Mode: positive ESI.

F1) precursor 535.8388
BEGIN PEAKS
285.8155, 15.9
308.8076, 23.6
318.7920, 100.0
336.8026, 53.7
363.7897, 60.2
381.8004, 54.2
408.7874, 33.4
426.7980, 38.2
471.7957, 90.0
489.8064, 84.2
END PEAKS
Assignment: Reads as inorganic or metal-containing ion. Eluted at 476 s.

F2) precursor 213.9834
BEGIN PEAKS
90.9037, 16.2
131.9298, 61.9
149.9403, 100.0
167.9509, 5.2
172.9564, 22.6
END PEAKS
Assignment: Reads as inorganic or metal-containing ion. Eluted at 477 s.

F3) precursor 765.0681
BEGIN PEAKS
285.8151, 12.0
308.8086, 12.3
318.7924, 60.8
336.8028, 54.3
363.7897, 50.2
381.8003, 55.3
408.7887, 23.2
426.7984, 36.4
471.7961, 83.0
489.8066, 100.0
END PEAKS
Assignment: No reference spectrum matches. No confident formula. Eluted at 478 s.

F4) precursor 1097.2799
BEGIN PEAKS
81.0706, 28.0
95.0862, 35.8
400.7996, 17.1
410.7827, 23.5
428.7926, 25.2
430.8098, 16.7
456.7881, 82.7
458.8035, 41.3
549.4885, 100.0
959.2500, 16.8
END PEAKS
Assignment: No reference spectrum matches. No confident formula. Low-mass fragments fit 95.0862 C7H11+, 81.0706 C6H9+. Eluted at 479 s.

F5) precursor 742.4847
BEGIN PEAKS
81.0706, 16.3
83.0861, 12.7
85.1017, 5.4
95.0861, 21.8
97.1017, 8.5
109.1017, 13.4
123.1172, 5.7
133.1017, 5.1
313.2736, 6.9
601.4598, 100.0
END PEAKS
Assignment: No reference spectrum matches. No confident formula. Low-mass fragments fit 133.1017 C10H13+, 123.1172 C9H15+, 109.1017 C8H13+, 97.1017 C7H13+, 95.0861 C7H11+, 85.1017 C6H13+, 83.0861 C6H11+, 81.0706 C6H9+. Eluted at 481 s.

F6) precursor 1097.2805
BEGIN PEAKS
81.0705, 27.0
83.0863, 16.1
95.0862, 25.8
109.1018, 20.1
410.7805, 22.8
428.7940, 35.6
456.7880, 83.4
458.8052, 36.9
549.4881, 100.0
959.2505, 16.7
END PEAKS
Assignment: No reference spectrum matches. No confident formula. Low-mass fragments fit 109.1018 C8H13+, 95.0862 C7H11+, 83.0863 C6H11+, 81.0705 C6H9+. Eluted at 481 s.

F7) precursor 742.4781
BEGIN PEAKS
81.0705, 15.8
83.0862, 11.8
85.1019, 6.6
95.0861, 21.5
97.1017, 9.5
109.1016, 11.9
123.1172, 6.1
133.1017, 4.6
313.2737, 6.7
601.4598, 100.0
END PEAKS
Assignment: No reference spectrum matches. No confident formula. Precursor loses C2H8NO4P to 601.4598. Low-mass fragments fit 123.1172 C9H15+, 109.1016 C8H13+, 97.1017 C7H13+, 95.0861 C7H11+, 85.1019 C6H13+, 83.0862 C6H11+, 81.0705 C6H9+. Eluted at 481 s.

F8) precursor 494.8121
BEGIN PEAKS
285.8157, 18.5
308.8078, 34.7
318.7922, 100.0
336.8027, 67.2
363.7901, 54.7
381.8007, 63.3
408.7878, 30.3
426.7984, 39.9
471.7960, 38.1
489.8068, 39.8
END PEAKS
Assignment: Reads as inorganic or metal-containing ion. Eluted at 482 s.

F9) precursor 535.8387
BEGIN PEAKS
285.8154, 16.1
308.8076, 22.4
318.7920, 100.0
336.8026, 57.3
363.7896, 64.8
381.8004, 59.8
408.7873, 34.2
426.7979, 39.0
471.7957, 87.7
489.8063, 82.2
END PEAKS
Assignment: Reads as inorganic or metal-containing ion. Eluted at 482 s.

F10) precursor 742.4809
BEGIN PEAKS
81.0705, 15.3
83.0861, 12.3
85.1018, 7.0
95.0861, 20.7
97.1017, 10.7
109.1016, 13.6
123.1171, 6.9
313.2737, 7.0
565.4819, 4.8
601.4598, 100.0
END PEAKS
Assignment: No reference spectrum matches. Tentative formulas, best first: C43H69NO7P+ 0.30. Precursor loses C2H8NO4P to 601.4598. Low-mass fragments fit 123.1171 C9H15+, 109.1016 C8H13+, 97.1017 C7H13+, 95.0861 C7H11+, 85.1018 C6H13+, 83.0861 C6H11+, 81.0705 C6H9+. Eluted at 483 s.

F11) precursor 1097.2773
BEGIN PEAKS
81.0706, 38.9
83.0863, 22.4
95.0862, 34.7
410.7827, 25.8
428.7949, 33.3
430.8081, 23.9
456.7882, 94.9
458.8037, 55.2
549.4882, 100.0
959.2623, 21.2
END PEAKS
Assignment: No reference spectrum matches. No confident formula. Low-mass fragments fit 95.0862 C7H11+, 83.0863 C6H11+, 81.0706 C6H9+. Eluted at 484 s.

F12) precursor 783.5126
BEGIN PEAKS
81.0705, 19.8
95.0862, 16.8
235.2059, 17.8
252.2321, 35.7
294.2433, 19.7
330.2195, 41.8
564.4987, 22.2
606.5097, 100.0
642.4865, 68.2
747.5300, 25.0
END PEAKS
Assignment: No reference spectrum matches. No confident formula. Low-mass fragments fit 95.0862 C7H11+, 81.0705 C6H9+. Eluted at 485 s.

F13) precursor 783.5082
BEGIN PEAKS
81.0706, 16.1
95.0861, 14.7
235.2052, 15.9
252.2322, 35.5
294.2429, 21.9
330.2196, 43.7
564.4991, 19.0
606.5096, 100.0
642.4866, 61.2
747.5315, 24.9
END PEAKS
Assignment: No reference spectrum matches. No confident formula. Precursor loses HCl to 747.5315. Low-mass fragments fit 95.0861 C7H11+, 81.0706 C6H9+. Eluted at 486 s.

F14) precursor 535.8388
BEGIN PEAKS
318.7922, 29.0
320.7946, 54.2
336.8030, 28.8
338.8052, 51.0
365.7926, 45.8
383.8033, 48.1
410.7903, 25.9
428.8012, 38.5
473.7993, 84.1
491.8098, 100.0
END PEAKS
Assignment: Reads as inorganic or metal-containing ion. Eluted at 486 s.

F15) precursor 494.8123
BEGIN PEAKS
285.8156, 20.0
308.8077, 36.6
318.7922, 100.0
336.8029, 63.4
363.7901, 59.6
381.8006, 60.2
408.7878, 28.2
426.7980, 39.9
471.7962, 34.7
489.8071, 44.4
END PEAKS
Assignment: Reads as inorganic or metal-containing ion. Eluted at 487 s.

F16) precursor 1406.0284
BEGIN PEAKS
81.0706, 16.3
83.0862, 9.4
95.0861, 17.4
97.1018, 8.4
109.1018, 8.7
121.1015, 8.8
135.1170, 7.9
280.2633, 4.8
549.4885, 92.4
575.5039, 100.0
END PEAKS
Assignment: Tentative composition C74H148N2NaO16P2+. Another ion of the same compound would help confirm this. Much of the strong signal is not assigned to this ion. Eluted at 489 s.

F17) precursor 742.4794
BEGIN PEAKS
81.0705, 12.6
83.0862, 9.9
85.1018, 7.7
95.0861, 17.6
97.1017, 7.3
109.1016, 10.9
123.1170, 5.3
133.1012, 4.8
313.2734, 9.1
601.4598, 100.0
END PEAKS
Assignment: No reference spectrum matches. No confident formula. Precursor loses C2H8NO4P to 601.4598. Low-mass fragments fit 123.1170 C9H15+, 109.1016 C8H13+, 97.1017 C7H13+, 95.0861 C7H11+, 85.1018 C6H13+, 83.0862 C6H11+, 81.0705 C6H9+. Eluted at 489 s.

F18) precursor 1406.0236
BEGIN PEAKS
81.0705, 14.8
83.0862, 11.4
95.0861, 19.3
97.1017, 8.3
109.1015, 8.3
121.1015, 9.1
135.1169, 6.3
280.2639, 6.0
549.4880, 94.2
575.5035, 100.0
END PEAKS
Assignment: The ion is C74H148N2NaO16P2+. Another ion of the same compound would help confirm this. Much of the strong signal is not assigned to this ion. Eluted at 490 s.

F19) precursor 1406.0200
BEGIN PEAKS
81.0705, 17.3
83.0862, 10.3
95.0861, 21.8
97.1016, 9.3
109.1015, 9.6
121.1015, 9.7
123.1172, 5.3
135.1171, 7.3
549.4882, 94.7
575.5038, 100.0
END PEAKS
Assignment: The ion is C74H148N2NaO16P2+. Another ion of the same compound would help confirm this. Much of the strong signal is not assigned to this ion. Eluted at 491 s.

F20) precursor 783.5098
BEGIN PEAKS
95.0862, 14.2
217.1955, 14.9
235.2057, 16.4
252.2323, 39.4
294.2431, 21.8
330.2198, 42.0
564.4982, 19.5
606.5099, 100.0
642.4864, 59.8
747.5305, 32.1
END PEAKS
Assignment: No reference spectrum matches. No confident formula. Low-mass fragments fit 95.0862 C7H11+. Eluted at 492 s.

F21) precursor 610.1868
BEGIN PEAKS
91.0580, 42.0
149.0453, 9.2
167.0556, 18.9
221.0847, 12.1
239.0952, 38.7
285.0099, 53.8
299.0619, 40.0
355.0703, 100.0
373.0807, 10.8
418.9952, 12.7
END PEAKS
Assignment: Reads as siloxane background ion. Eluted at 493 s.

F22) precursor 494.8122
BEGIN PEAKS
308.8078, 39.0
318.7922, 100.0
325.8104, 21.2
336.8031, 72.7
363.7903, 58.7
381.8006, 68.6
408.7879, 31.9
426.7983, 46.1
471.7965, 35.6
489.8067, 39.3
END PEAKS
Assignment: Reads as inorganic or metal-containing ion. Eluted at 493 s.

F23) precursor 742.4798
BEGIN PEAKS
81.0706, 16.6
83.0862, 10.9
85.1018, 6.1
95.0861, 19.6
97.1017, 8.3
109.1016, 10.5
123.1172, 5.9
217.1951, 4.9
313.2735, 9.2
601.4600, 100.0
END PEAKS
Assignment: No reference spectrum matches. Tentative formulas, best first: C43H69NO7P+ 0.10. Precursor loses C2H8NO4P to 601.4600. Low-mass fragments fit 123.1172 C9H15+, 109.1016 C8H13+, 97.1017 C7H13+, 95.0861 C7H11+, 85.1018 C6H13+, 83.0862 C6H11+, 81.0706 C6H9+. Eluted at 495 s.

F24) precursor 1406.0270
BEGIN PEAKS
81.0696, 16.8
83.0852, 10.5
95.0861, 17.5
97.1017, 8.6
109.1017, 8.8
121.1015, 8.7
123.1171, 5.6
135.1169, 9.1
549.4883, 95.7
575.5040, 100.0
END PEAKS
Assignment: Tentative composition C74H148N2NaO16P2+. Another ion of the same compound would help confirm this. Much of the strong signal is not assigned to this ion. Eluted at 496 s.

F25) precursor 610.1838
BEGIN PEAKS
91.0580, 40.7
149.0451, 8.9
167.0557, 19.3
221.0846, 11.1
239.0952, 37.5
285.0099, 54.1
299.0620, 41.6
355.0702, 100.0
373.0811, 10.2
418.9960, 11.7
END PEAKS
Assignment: Reads as siloxane background ion. Eluted at 496 s.

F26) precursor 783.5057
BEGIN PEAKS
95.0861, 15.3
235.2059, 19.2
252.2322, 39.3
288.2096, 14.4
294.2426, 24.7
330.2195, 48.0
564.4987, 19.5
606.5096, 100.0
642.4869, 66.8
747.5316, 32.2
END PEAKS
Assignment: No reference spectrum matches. No confident formula. Precursor loses HCl to 747.5316, C2H8NO4P to 642.4869. Low-mass fragments fit 95.0861 C7H11+. Eluted at 496 s.

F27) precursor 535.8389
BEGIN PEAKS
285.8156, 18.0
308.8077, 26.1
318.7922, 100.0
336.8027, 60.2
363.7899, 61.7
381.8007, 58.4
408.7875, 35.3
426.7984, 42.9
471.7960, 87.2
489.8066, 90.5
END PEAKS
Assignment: Reads as inorganic or metal-containing ion. Eluted at 497 s.

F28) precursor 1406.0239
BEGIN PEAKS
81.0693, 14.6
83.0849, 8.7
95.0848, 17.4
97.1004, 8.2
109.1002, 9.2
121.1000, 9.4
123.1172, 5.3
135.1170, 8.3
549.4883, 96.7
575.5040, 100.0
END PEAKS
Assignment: The ion is C74H148N2NaO16P2+. Another ion of the same compound would help confirm this. Much of the strong signal is not assigned to this ion. Eluted at 497 s.

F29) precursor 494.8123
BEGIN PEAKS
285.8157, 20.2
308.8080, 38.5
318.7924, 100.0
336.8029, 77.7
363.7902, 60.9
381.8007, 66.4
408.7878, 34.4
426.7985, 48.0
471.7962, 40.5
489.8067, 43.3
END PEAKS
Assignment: Reads as inorganic or metal-containing ion. Eluted at 499 s.

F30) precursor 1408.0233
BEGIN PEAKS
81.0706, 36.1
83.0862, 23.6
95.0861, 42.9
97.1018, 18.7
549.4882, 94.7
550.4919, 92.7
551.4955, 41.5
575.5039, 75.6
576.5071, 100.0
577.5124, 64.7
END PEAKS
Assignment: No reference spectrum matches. No confident formula. Low-mass fragments fit 97.1018 C7H13+, 95.0861 C7H11+, 83.0862 C6H11+, 81.0706 C6H9+. Eluted at 500 s.

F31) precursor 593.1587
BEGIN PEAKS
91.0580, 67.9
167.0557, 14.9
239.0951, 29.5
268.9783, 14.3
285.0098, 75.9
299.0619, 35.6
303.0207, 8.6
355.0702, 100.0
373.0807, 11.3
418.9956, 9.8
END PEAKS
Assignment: Reads as siloxane background ion. Eluted at 502 s.

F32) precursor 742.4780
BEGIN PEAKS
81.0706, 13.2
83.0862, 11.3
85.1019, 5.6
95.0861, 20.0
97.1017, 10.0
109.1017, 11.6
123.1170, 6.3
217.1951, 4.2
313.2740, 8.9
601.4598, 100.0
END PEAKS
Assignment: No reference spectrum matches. No confident formula. Precursor loses C2H8NO4P to 601.4598. Low-mass fragments fit 123.1170 C9H15+, 109.1017 C8H13+, 97.1017 C7H13+, 95.0861 C7H11+, 85.1019 C6H13+, 83.0862 C6H11+, 81.0706 C6H9+. Eluted at 502 s.

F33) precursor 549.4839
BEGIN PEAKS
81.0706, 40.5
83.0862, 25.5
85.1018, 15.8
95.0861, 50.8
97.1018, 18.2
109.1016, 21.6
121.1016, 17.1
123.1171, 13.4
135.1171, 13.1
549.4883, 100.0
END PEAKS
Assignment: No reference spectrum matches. Tentative formulas, best first: C30H65N2O6+ 0.14. Low-mass fragments fit 135.1171 C10H15+, 123.1171 C9H15+, 121.1016 C9H13+, 109.1016 C8H13+, 97.1018 C7H13+, 95.0861 C7H11+, 85.1018 C6H13+, 83.0862 C6H11+, 81.0706 C6H9+. Eluted at 502 s.

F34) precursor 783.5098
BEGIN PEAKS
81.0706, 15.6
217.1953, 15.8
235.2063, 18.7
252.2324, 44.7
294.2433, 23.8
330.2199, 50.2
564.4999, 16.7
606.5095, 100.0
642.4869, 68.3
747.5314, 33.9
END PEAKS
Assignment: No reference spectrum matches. No confident formula. Precursor loses HCl to 747.5314. Low-mass fragments fit 81.0706 C6H9+. Eluted at 503 s.

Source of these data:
Organism or sample type: Alteromonas
Instrument: Q Exactive
Preparation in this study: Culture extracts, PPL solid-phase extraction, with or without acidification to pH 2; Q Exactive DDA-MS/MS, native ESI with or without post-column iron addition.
Medium: iron-supplemented medium
Extract: PPL SPE, acidified to pH 2
Method: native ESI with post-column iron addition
Genotype: wild type
Project: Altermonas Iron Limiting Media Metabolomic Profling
